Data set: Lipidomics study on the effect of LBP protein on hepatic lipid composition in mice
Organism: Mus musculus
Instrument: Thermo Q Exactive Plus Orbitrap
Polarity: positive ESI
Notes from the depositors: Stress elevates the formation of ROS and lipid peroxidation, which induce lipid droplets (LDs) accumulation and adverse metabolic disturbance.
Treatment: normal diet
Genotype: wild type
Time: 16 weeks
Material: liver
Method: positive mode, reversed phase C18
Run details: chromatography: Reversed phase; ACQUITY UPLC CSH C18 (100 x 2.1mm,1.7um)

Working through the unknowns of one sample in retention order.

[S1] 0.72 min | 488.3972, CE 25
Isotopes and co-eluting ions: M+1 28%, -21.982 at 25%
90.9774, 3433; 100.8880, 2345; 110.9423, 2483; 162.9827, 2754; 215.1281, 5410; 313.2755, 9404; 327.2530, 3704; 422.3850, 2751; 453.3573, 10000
The ion is C27H54NO6+. A better scan would help confirm this.

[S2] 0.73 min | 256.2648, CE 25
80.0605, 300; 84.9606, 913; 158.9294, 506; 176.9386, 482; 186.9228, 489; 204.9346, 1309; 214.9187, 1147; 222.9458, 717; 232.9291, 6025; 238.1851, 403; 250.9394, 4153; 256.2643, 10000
Likely inorganic or metal-containing ion. The spectrum may be mixed.

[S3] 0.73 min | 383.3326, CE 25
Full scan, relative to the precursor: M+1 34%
81.0708, 330 C6H9+; 95.0861, 78 C7H11+; 97.1021, 50 C7H13+; 109.1020, 55 C8H13+; 135.1170, 63 C10H15+; 157.1013, 65; 163.1481, 51; 247.2435, 113 C18H31+; 365.3222, 87 C27H41+ (loss of H2O); 383.3322, 10000 C27H43O+ (precursor)
Tentatively 3,5-cholestadien-7-one, CC(C)CCCC(C)C1CCC2C3C(=O)C=C4C=CCCC4(C)C3CCC12C (C27H42O, [M+H]+). Likely class: Steroids and steroid derivatives.
Candidates, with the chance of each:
3,5-cholestadien-7-one, CC(C)CCCC(C)C1CCC2C3C(=O)C=C4C=CCCC4(C)C3CCC12C as [M+H]+ 0.51
CC(C)CCCC(C)C1CCC2C3=CC=C4CC(=O)CCC4(C)C3CCC21C as [M+H]+ 0.13
7-Oxocholesterol, CC(C)CCCC(C)C1CCC2C3C(=O)C=C4CC(O)CCC4(C)C3CCC12C as [M+H-H2O]+ 0.04
CC(C)CCCC(C)C1CCC2C3C(C=O)=C4C=CCCC4(C)C3CCC12C as [M+H]+ 0.04
not listed 0.28

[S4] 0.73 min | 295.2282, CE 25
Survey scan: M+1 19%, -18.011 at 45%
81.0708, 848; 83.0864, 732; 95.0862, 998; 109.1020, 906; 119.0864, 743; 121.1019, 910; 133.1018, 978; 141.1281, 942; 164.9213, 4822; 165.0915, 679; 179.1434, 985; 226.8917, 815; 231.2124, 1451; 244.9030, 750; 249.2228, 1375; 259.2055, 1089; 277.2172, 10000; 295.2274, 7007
Neutral losses: CH2O2 to 249.2228, CH2O2 + H2O to 231.2124. By mass alone: 133.1018 C10H13+, 121.1019 C9H13+, 119.0864 C9H11+, 109.1020 C8H13+, 95.0862 C7H11+, 83.0864 C6H11+, 81.0708 C6H9+.

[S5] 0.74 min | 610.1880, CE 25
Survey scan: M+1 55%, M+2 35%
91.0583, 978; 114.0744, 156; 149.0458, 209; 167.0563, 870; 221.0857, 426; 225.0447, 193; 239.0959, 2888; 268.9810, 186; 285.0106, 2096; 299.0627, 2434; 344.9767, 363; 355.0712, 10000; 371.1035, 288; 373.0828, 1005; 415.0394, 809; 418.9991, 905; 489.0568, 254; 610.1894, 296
Likely siloxane background ion.

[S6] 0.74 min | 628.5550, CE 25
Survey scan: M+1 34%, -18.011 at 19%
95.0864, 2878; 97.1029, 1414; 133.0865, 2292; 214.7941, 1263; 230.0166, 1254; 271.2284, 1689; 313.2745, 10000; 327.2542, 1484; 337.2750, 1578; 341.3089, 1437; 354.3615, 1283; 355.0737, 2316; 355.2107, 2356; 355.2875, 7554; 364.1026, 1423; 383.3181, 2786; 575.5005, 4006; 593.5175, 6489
The ion is C37H74NO6+.

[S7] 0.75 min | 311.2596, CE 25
81.0709, 2357 C6H9+; 93.0706, 1737 C7H9+; 95.0864, 5625 C7H11+; 107.0860, 1919 C8H11+; 109.1020, 3950 C8H13+; 121.1019, 2905 C9H13+; 123.1172, 3330 C9H15+; 135.1174, 2693 C10H15+; 141.1283, 1936 C9H17O+; 149.0972, 1985 C10H13O+; 161.1328, 1743; 164.9207, 3765; 247.2069, 2520 C17H27O+ (loss of C2H8O2); 261.2217, 1859; 275.2010, 10000; 279.2329, 4104; 293.2123, 8652; 311.2587, 2544 C19H35O3+ (precursor)
The ion is C19H35O3+. A better scan would help confirm this. The spectrum may be mixed.

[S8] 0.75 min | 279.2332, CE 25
80.9488, 6763; 81.0709, 3766 C6H9+; 93.0708, 1803 C7H9+; 95.0864, 4287 C7H11+; 107.0865, 1530 C8H11+; 109.1022, 3046 C8H13+; 121.1020, 2669 C9H13+; 123.1177, 1998 C9H15+; 133.1019, 1154 C10H13+; 135.0816, 1153 C9H11O+; 135.1179, 1799 C10H15+; 141.1283, 1155 C9H17O+; 149.0242, 7348; 149.1336, 1124 C11H17+; 164.9215, 1565; 243.2124, 2021 C18H27+ (loss of 2 H2O); 261.2226, 3608 C18H29O+ (loss of H2O); 279.2327, 10000 C18H31O2+ (precursor)
The ion is C18H31O2+. Likely class: Fatty Acyls. The spectrum may be mixed.

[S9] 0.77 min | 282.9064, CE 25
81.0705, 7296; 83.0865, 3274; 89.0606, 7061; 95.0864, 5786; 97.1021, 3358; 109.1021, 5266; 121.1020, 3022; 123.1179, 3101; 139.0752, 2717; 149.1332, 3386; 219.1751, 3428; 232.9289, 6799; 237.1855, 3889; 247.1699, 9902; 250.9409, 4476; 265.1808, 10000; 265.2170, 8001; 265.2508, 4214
By mass alone: 81.0705 C6H9+. The spectrum may be mixed.

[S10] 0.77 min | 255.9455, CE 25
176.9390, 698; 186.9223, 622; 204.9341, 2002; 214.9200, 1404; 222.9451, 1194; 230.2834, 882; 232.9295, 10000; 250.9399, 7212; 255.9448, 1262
Likely inorganic or metal-containing ion. The spectrum may be mixed.

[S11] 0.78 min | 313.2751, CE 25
81.0708, 2512 C6H9+; 83.0866, 1906 C6H11+; 85.1022, 1185 C6H13+; 90.9777, 1774; 95.0866, 2544 C7H11+; 97.1022, 1650 C7H13+; 109.1020, 2283 C8H13+; 111.1178, 1098 C8H15+; 121.1023, 974 C9H13+; 123.1178, 1240 C9H15+; 127.1128, 912 C8H15O+; 217.1967, 1157 C16H25+ (loss of C3H12O3); 248.9027, 1140; 257.2477, 937; 271.2258, 3140; 277.2166, 2162; 295.2287, 2891; 313.2751, 10000 C19H37O3+ (precursor)
The ion is C19H37O3+. Possibly formed in the source. The spectrum may be mixed.

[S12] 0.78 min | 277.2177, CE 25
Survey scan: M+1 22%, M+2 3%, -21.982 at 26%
81.0707, 956 C6H9+; 93.0709, 817 C7H9+; 119.0866, 964 C9H11+; 121.1023, 654 C9H13+; 133.1021, 1281 C10H13+; 135.1174, 735 C10H15+; 147.1178, 800 C11H15+; 149.1333, 597 C11H17+; 151.1125, 586 C10H15O+; 161.1337, 720 C12H17+; 165.0921, 1027 C10H13O2+; 175.1496, 660 C13H19+; 179.1083, 571 C11H15O2+ (loss of C7H14); 231.2112, 2260; 241.1959, 638; 249.2230, 1079 C17H29O+ (loss of CO); 259.2078, 1393 C18H27O+ (loss of H2O); 277.2170, 10000 C18H29O2+ (precursor)
The ion is C18H29O2+.

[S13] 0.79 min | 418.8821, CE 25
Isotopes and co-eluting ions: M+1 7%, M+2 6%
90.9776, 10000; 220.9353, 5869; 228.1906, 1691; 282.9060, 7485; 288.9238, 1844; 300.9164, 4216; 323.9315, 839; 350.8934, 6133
Likely inorganic or metal-containing ion.

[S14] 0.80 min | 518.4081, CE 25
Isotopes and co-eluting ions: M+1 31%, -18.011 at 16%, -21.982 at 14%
117.0538, 772; 125.0969, 1135 C8H13O+; 189.1134, 2566 C9H17O4+; 222.9252, 1015; 227.1288, 6616 C12H19O4+; 245.1392, 6104; 313.2758, 6792 C19H37O3+; 341.2695, 1216; 456.3554, 1009; 483.3715, 10000 C28H51O6+ (loss of H2O + NH3)
Ion formula probably C28H56NO7+.

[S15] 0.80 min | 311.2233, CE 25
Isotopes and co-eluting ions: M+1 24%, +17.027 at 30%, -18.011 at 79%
81.0708, 4817 C6H9+; 93.0708, 3052 C7H9+; 95.0862, 3752 C7H11+; 109.1019, 2444 C8H13+; 121.1019, 2421 C9H13+; 123.1174, 2290 C9H15+; 135.1175, 2030 C10H15+; 141.1276, 2256; 164.9211, 6279; 233.2267, 2162; 247.2057, 1998; 257.1910, 2493; 261.2225, 1964; 265.2166, 2206; 275.2021, 9976 C18H27O2+ (loss of 2 H2O); 279.2334, 4148; 293.2124, 10000; 311.2231, 3357 C18H31O4+ (precursor)
The ion is C18H31O4+.

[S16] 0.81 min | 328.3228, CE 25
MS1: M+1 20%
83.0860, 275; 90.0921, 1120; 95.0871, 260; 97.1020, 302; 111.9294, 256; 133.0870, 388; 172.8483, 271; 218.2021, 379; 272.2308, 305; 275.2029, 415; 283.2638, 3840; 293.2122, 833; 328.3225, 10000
Ion formula probably C20H42NO2+. This spectrum alone may not be enough to confirm it.

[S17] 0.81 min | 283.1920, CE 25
81.0708, 6079 C6H9+; 83.0864, 2554 C6H11+; 89.0606, 8403; 95.0867, 5693 C7H11+; 109.1021, 2634 C8H13+; 121.1021, 4785 C9H13+; 123.0814, 2988 C8H11O+; 133.0867, 4468; 135.1175, 2947 C10H15+; 163.1122, 2639 C11H15O+; 201.1641, 2844; 219.1765, 3313 C15H23O+ (loss of CH2O2 + H2O); 232.9297, 3955; 237.1857, 3506; 247.1698, 9707; 265.1809, 10000; 265.2169, 7329; 283.1918, 3652 C16H27O4+ (precursor)
Likely formula C16H26O4 ([M+H]+, ion C16H27O4+). The spectrum may be mixed.

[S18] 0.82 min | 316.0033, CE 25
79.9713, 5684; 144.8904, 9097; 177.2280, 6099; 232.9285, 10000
Likely inorganic or metal-containing ion. The spectrum may be mixed.

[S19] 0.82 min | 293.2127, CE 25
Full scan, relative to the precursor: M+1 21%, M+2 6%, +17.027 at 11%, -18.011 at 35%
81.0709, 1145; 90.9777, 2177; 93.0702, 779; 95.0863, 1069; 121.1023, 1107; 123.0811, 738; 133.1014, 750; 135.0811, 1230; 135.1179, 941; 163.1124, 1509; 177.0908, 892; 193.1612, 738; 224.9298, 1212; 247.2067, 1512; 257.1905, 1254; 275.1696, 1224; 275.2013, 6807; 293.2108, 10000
By mass alone: 135.1179 C10H15+, 123.0811 C8H11O+, 121.1023 C9H13+, 95.0863 C7H11+, 93.0702 C7H9+, 81.0709 C6H9+.

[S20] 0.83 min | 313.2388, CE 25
81.0709, 6079 C6H9+; 83.0864, 4322 C6H11+; 90.9775, 4121; 95.0863, 7195 C7H11+; 97.1021, 3496 C7H13+; 109.1018, 5018 C8H13+; 123.1174, 3962 C9H15+; 135.1175, 2810 C10H15+; 141.1275, 1781; 147.1174, 1925 C11H15+; 164.9208, 1962; 217.1968, 1894 C16H25+ (loss of C2H8O4); 235.2061, 2284; 248.9012, 3587; 266.9113, 2703; 271.2266, 10000; 277.2166, 3947; 295.2281, 7706
The ion is C18H33O4+. The spectrum may be mixed.

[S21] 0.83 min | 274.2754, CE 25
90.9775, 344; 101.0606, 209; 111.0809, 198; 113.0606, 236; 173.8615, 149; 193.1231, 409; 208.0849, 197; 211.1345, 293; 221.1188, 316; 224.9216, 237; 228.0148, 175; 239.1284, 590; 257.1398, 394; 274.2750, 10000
Ion formula probably C16H36NO2+. The spectrum may be mixed.

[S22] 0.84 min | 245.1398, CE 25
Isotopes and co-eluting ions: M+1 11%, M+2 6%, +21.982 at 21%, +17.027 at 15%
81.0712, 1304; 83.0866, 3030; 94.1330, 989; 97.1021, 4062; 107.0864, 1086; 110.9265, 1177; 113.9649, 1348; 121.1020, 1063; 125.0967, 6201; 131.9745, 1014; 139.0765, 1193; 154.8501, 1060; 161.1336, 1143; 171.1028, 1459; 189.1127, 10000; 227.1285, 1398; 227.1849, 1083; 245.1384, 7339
Neutral losses: C6H10O5 to 83.0866. By mass alone: 171.1028 C9H15O3+, 121.1020 C9H13+, 107.0864 C8H11+, 97.1021 C7H13+, 83.0866 C6H11+.

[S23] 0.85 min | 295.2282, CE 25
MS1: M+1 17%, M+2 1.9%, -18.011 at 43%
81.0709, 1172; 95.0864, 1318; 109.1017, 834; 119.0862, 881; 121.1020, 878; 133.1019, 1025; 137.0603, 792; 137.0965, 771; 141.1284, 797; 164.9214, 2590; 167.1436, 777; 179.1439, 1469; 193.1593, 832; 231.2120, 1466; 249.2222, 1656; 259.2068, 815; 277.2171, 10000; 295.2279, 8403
Likely formula C18H30O3 ([M+H]+, ion C18H31O3+).

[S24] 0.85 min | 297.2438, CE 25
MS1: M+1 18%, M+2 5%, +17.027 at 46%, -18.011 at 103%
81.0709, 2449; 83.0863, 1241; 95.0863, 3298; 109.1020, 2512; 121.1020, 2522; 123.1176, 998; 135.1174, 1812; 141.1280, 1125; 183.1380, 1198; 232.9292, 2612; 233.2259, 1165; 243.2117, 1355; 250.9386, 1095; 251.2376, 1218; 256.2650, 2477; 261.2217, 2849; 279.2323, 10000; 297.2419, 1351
The ion is C18H33O3+.

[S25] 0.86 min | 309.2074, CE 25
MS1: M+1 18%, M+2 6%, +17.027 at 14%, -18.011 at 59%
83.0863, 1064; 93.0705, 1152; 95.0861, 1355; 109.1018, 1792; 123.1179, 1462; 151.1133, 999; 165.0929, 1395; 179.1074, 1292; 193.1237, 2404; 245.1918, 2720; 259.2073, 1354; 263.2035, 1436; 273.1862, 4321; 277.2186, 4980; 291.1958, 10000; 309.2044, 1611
The ion is C18H29O4+.
